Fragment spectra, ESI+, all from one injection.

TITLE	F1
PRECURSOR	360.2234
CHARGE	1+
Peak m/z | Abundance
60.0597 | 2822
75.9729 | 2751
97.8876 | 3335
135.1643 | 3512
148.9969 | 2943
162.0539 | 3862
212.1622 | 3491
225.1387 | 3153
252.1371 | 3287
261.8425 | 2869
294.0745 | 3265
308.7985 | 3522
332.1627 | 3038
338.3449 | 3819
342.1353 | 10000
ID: Composition C14H34NO9+; not identified further. This ion alone may not settle the call. Eluted at 2.7 min.

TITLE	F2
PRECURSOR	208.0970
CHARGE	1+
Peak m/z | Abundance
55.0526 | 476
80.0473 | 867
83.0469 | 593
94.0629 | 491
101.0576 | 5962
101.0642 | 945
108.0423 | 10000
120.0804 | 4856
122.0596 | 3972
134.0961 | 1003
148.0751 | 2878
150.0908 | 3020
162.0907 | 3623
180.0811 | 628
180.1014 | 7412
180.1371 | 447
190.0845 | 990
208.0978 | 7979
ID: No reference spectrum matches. No formula scored well. Neutral losses: CO to 180.1014, CH2O2 to 162.0907, C2H4O2 to 148.0751, C2H2O3 to 134.0961. Small ions: 150.0908 C9H12NO+, 134.0961 C9H12N+, 122.0596 C7H8NO+, 120.0804 C8H10N+. Often a marker: 120.0804 (phenylalanine immonium); isomers are possible. Eluted at 5.1 min.

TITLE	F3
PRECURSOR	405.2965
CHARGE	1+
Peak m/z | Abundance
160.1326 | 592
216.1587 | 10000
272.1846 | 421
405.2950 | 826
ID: Tentative composition C20H41N2O6+. (p = 0.66). Eluted at 5.1 min.
Peak formulas, by exact mass: 405.2950 C20H41N2O6+ precursor; 272.1846 C14H26NO4+ loss of C6H15NO2; 216.1587 C11H22NO3+ loss of C9H19NO3; 160.1326 C8H18NO2+

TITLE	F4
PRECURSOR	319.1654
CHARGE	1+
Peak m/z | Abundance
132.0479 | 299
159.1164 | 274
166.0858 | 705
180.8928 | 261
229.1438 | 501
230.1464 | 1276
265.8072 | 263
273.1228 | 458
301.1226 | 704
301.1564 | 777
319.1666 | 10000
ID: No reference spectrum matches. No formula scored well. Neutral losses: C2H6O to 273.1228. Small ions: 166.0858 C9H12NO2+, 159.1164 C12H15+. Eluted at 5.0 min.

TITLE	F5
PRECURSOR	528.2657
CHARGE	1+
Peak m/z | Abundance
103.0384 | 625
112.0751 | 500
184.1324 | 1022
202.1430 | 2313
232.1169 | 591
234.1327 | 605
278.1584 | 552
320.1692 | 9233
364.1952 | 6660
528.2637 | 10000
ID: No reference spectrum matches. Tentative formulas, best first: C22H42NO13+ 0.89. If C22H42NO13+: main product ions: 364.1952 C16H30NO8+, 320.1692 C14H26NO7+, 278.1584 C12H24NO6+, 234.1327 C10H20NO5+, 232.1169 C10H18NO5+, 202.1430 C10H20NO3+, 184.1324 C10H18NO2+, 103.0384 C4H7O3+. Eluted at 2.9 min.

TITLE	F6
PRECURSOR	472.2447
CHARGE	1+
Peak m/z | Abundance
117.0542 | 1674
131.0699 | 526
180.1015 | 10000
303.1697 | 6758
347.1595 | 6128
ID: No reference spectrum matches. Tentative formulas, best first: C25H34N3O6+ 0.59; C23H39NO7P+ 0.09. If right, neutral C25H33N3O6, [M+H]+. If C25H34N3O6+: fragment formulas: 347.1595 C18H23N2O5+, 303.1697 C17H23N2O3+, 180.1015 C10H14NO2+, 131.0699 C6H11O3+, 117.0542 C5H9O3+. Eluted at 5.4 min.

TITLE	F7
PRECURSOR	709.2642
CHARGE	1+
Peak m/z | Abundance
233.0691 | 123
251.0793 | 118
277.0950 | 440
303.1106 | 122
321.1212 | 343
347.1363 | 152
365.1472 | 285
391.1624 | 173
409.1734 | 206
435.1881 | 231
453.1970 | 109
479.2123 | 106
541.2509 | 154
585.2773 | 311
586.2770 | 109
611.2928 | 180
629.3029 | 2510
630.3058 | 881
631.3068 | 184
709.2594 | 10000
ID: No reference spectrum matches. Tentative formulas, best first: C36H46N4O5PS2+ 0.16. Neutral losses: SO3 to 629.3029. Eluted at 3.8 min.

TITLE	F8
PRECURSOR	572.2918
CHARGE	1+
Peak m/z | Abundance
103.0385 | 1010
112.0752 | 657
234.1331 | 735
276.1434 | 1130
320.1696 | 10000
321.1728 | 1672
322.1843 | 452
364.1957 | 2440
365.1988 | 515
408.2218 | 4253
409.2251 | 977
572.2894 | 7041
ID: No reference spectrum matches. No formula scored well. Small ions: 112.0752 C6H10NO+, 103.0385 C4H7O3+. Eluted at 3.1 min.

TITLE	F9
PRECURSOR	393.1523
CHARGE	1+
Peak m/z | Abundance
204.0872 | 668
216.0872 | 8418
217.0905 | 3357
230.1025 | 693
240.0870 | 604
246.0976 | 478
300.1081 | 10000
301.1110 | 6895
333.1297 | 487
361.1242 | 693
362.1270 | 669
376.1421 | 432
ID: Tentatively COC(=O)NC(C(=O)OC)C(O)Cc1c(C)nc2n(C)c3nc[nH]c3c(=O)n12 (C16H20N6O6, [M+H]+). Class: Carboxylic acids and derivatives. (p = 0.64). Eluted at 3.2 min.
Ranked candidates for C16H20N6O6 [M+H]+: COC(=O)NC(C(=O)OC)C(O)Cc1c(C)nc2n(C)c3nc[nH]c3c(=O)n12, p=0.64; COC(=O)NC(CC(O)c1c(C)nc2n(C)c3nc[nH]c3c(=O)n12)C(=O)OC (in silico), p=0.03; not listed, p=0.33
Peak formulas, by exact mass: 361.1242 C15H17N6O5+ loss of CH4O; 333.1297 C14H17N6O4+ loss of C2H4O2; 300.1081 C14H14N5O3+ loss of C2H7NO3; 246.0976 C11H12N5O2+ loss of C5H9NO4; 240.0870 C12H10N5O+ loss of C4H11NO5; 230.1025 C11H12N5O+ loss of C5H9NO5; 216.0872 C10H10N5O+ loss of C6H11NO5; 204.0872 C9H10N5O+ loss of C7H11NO5

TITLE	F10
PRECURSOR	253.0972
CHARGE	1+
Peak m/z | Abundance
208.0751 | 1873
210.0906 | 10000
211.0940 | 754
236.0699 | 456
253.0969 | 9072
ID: Likely Oxcarbazepine, NC(=O)N1c2ccccc2CC(=O)c2ccccc21 (C15H12N2O2, [M+H]+). Class: Benzazepines. (p = 0.73). Eluted at 5.2 min.
Ranked candidates for C15H12N2O2 [M+H]+: Oxcarbazepine, NC(=O)N1c2ccccc2CC(=O)c2ccccc21, p=0.73; NC(=O)N1C2=CC3OC3C=C2C=Cc2ccccc21, p=0.10; Carbamazepine-10,11-epoxide, NC(=O)N1c2ccccc2C2OC2c2ccccc21, p=0.04; 2-Hydroxycarbamazepine, NC(=O)N1c2ccccc2C=Cc2cc(O)ccc21, p=0.03; not listed, p=0.10
Peak formulas, by exact mass: 253.0969 C15H13N2O2+ precursor; 236.0699 C15H10NO2+ loss of NH3; 210.0906 C14H12NO+ loss of HNCO; 208.0751 C14H10NO+ loss of CH3NO

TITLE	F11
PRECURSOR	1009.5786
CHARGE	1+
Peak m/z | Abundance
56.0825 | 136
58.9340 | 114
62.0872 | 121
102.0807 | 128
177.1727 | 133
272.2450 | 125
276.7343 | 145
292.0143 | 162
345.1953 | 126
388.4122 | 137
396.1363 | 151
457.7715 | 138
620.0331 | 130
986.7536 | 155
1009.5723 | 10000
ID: Tentative composition C44H90NaO23+. This ion alone may not settle the call. Eluted at 5.1 min.

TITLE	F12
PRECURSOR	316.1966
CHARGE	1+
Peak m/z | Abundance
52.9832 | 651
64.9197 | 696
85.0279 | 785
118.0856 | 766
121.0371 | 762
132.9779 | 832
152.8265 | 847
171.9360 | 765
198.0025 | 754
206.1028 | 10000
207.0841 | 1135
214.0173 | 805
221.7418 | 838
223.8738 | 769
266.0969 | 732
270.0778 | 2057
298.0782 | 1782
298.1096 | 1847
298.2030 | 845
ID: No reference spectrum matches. No formula scored well. Small ions: 85.0279 C4H5O2+. Eluted at 2.4 min.

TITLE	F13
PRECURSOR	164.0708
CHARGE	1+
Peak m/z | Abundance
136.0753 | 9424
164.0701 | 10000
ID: Likely formula C9H9NO2 ([M+H]+, ion C9H10NO2+). (p = 0.89). Eluted at 4.9 min.
Ranked candidates for C9H9NO2 [M+H]+: 7-methyl-4H-1,2-benzoxazin-3-one, Cc1ccc2c(c1)ONC(=O)C2, p=0.13; 3,4-dihydro-2H-pyrano[3,2-c]pyridine-8-carbaldehyde, O=Cc1cncc2c1OCCC2, p=0.05; 6-methyl-4H-1,2-benzoxazin-3-one, Cc1ccc2c(c1)CC(=O)NO2, p=0.04; not listed, p=0.78
Peak formulas, by exact mass: 164.0701 C9H10NO2+ precursor; 136.0753 C8H10NO+ loss of CO

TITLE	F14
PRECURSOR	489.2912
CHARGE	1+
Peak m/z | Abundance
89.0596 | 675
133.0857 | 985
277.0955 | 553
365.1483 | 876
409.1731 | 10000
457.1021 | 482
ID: Composition C21H45O12+; not identified further. A better scan would help confirm this. Eluted at 3.4 min.

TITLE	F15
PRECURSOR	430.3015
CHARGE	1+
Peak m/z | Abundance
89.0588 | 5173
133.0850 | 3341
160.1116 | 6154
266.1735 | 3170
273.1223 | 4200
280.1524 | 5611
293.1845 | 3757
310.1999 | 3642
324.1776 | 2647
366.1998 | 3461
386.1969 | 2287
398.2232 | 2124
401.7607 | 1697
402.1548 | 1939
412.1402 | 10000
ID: Composition C19H44NO9+; not identified further. A better scan would help confirm this. Eluted at 4.4 min.

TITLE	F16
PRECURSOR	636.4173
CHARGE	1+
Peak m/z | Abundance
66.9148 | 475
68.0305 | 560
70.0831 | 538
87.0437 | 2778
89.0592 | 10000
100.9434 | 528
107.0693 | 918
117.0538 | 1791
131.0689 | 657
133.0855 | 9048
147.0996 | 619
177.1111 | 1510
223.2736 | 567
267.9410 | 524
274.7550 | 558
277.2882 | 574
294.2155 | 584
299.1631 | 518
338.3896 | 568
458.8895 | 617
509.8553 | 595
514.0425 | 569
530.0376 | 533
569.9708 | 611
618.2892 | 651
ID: Likely formula C28H58O14 ([M+NH4]+, ion C28H62NO14+). Class: Organooxygen compounds. (p = 0.89). Eluted at 4.8 min.
Ranked candidates for C28H58O14 [M+NH4]+: CCOCCOCCOCCOCCOCCOCCOCCOCCOCCOCCOCCOCCOCCO, p=0.19; OCCOCCOCCOCCOCCOCCOCCCCOCCOCCOCCOCCOCCOCCO (in silico), p=0.13; not listed, p=0.68
Peak formulas, by exact mass: 299.1631 C19H23O3+; 277.2882 C20H37+; 177.1111 C8H17O4+; 133.0855 C6H13O3+; 131.0689 C6H11O3+; 117.0538 C5H9O3+; 107.0693 C4H11O3+; 89.0592 C4H9O2+; 87.0437 C4H7O2+

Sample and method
Source given for the study: environmental samples
Instrument: LTQ Orbitrap Elite
Material: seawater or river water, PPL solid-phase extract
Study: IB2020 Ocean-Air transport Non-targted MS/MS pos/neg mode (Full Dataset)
